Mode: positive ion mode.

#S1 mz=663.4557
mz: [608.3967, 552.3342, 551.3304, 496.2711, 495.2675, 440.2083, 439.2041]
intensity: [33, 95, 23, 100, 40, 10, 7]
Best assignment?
[M+H]+ of C42H63O4P, probably Tris(2,4-di-tert-butylphenyl)phosphate, CC(C)(C)c1ccc(OP(=O)(Oc2ccc(C(C)(C)C)cc2C(C)(C)C)Oc2ccc(C(C)(C)C)cc2C(C)(C)C)c(C(C)(C)C)c1. RT 21.3 min.

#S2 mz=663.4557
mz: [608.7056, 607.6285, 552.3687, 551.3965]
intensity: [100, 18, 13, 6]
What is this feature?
Composition C42H64O4P+; not identified further. This scan alone may not settle the call. Some main peaks are unassigned, so the spectrum may be mixed. RT 21.3 min.

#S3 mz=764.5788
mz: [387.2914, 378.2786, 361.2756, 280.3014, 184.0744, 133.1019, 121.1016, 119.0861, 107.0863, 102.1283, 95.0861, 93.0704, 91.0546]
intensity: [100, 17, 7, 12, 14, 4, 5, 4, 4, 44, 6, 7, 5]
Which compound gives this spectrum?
By mass alone: 102.1283 C6H16N+, 95.0861 C7H11+, 93.0704 C7H9+. No formula scored well. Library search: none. RT 21.3 min.

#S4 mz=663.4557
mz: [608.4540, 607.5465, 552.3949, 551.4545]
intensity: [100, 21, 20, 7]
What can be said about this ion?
Composition C42H64O4P+; not identified further. This scan alone may not settle the call. Some main peaks are unassigned, so the spectrum may be mixed. RT 21.4 min.

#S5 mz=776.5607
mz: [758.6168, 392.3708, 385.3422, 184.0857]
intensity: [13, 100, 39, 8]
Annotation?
Composition C45H79NO7P+; not identified further. This scan alone may not settle the call. Some main peaks are unassigned, so the spectrum may be mixed. RT 21.6 min.

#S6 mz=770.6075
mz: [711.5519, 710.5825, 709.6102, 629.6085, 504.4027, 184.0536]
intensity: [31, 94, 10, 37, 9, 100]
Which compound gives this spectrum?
Tentative composition C44H85NO7P+. This scan alone may not settle the call. RT 21.7 min.

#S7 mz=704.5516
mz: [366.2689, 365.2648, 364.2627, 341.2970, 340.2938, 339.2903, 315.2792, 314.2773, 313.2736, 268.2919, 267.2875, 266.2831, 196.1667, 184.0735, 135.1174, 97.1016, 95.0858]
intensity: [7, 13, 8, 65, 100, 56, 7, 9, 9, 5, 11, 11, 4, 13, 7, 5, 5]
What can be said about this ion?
By mass alone: 135.1174 C10H15+, 97.1016 C7H13+, 95.0858 C7H11+. No formula scored well. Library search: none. RT 21.9 min.

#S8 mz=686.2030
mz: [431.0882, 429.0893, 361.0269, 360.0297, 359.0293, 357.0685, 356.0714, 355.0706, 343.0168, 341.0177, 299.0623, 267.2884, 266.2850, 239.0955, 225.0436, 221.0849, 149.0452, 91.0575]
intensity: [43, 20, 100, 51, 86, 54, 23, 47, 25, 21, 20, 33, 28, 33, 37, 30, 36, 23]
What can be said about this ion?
Reads as siloxane background ion. RT 21.9 min.

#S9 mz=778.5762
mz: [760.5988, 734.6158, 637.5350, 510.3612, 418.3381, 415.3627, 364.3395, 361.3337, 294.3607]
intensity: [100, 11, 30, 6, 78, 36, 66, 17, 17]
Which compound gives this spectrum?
Tentative composition C45H81NO7P+. Some main peaks are unassigned, so the spectrum may be mixed. RT 22.0 min.

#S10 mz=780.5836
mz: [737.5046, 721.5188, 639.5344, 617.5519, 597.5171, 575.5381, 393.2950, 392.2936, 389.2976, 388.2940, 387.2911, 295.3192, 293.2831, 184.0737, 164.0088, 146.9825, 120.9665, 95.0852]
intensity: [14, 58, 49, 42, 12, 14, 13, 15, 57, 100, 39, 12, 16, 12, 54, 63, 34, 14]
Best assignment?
No formula scored well. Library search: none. RT 22.1 min.

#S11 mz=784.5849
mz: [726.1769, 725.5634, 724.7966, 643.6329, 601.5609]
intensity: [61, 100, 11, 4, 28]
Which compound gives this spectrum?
Tentative composition C42H84NNaO8P+. This scan alone may not settle the call. RT 22.1 min.

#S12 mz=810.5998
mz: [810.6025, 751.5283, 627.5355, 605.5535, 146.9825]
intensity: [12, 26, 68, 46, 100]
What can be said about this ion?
Composition C44H86NNaO8P+; not identified further. This scan alone may not settle the call. RT 22.1 min.
Annotated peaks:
- 146.9825 C2H5NaO4P+
- 605.5535 C39H73O4+
- 751.5283 C41H77NaO8P+ (C3H9N lost)
- 810.6025 C44H86NNaO8P+ (precursor)

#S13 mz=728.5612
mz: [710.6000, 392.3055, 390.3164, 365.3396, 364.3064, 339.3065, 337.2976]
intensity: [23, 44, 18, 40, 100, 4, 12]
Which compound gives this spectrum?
Tentative composition C41H79NO7P+. This scan alone may not settle the call. RT 22.4 min.

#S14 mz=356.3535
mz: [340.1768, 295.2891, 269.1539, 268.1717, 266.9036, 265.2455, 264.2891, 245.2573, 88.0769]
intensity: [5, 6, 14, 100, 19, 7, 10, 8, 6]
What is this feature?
Composition C22H46NO2+; not identified further. Some main peaks are unassigned, so the spectrum may be mixed. RT 22.4 min.

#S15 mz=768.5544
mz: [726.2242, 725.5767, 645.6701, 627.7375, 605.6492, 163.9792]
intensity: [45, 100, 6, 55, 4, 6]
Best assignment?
Composition C41H80NNaO8P+; not identified further. This scan alone may not settle the call. RT 22.4 min.

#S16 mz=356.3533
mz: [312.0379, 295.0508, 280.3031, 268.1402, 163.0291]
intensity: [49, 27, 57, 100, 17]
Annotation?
Composition C22H46NO2+; not identified further. Some main peaks are unassigned, so the spectrum may be mixed. RT 22.6 min.

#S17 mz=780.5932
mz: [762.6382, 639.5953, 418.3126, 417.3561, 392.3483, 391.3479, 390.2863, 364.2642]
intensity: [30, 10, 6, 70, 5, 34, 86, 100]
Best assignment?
Tentative composition C45H83NO7P+. RT 22.7 min.

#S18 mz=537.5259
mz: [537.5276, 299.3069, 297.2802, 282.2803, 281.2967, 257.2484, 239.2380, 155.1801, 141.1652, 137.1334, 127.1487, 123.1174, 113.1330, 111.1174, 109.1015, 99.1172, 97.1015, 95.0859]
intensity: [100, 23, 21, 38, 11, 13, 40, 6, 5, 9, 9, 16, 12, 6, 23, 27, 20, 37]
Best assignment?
By mass alone: 155.1801 C11H23+, 137.1334 C10H17+, 127.1487 C9H19+, 123.1174 C9H15+, 113.1330 C8H17+, 111.1174 C8H15+, 109.1015 C8H13+, 99.1172 C7H15+, 97.1015 C7H13+, 95.0859 C7H11+. No formula scored well. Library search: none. RT 22.7 min.

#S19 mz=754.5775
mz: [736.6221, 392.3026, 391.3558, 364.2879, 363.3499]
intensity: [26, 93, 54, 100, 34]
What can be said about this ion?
Tentative composition C43H81NO7P+. This scan alone may not settle the call. RT 22.7 min.

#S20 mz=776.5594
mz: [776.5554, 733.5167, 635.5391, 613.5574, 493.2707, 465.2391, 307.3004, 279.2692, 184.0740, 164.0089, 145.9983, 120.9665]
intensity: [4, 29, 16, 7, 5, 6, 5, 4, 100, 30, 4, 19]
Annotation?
Tentative composition C43H80NNaO7P+. RT 22.7 min.
Annotated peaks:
- 145.9983 C2H6NNaO3P+
- 164.0089 C2H8NNaO4P+
- 279.2692 C19H35O+
- 307.3004 C21H39O+
- 465.2391 C23H39NaO6P+
- 493.2707 C25H43NaO6P+
- 613.5574 C41H73O3+
- 635.5391 C41H72NaO3+
- 733.5167 C41H75NaO7P+ (C2H5N lost)
- 776.5554 C43H80NNaO7P+ (precursor)

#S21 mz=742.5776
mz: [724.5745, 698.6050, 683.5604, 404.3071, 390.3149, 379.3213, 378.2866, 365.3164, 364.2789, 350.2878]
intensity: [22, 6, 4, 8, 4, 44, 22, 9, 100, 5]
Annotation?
Tentative composition C42H81NO7P+. RT 22.8 min.

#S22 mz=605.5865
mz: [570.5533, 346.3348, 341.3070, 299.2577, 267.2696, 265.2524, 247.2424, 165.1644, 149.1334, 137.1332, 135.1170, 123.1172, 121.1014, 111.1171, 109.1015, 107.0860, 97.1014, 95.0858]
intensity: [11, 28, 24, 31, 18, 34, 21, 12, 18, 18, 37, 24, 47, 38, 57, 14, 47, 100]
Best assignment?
Reads as inorganic or metal-containing ion. This scan alone may not settle the call. RT 22.8 min.

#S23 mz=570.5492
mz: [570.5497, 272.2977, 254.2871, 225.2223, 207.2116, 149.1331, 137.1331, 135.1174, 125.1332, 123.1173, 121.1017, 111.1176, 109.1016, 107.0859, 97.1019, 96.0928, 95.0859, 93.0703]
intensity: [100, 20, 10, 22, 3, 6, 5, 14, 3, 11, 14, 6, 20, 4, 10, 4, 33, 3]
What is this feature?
By mass alone: 149.1331 C11H17+, 137.1331 C10H17+, 135.1174 C10H15+, 125.1332 C9H17+, 123.1173 C9H15+, 121.1017 C9H13+, 111.1176 C8H15+, 109.1016 C8H13+, 107.0859 C8H11+, 97.1019 C7H13+, 95.0859 C7H11+, 93.0703 C7H9+. No formula scored well. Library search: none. RT 22.8 min.

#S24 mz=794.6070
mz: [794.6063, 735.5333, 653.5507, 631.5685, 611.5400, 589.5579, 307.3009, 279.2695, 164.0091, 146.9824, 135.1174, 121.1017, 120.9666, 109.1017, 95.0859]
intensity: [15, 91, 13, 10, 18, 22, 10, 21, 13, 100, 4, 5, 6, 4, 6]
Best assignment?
A weak lead: PC O-36:2, C44H86NO7P, [M+Na]+. RT 22.8 min.
Annotated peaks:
- 95.0859 C7H11+
- 109.1017 C8H13+
- 121.1017 C9H13+
- 135.1174 C10H15+
- 146.9824 C2H5NaO4P+
- 164.0091 C2H8NNaO4P+
- 279.2695 C19H35O+
- 307.3009 C21H39O+
- 589.5579 C39H73O3+
- 611.5400 C39H72NaO3+
- 631.5685 C41H75O4+
- 735.5333 C41H77NaO7P+ (C3H9N lost)
- 794.6063 C44H86NNaO7P+ (precursor)

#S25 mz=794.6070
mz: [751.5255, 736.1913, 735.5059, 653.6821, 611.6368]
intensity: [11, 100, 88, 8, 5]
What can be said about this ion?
Composition C44H86NNaO7P+; not identified further. This scan alone may not settle the call. Some main peaks are unassigned, so the spectrum may be mixed. RT 22.8 min.

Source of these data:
Organism: Homo sapiens
Mass spectrometer: LTQ Orbitrap Velos
Study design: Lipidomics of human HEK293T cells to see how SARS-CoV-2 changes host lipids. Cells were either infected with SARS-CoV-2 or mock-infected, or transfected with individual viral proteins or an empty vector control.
Treatment: viral protein orf6 plasmid
Material: cells
Strain: HEK293T
Time: 48 h
Study: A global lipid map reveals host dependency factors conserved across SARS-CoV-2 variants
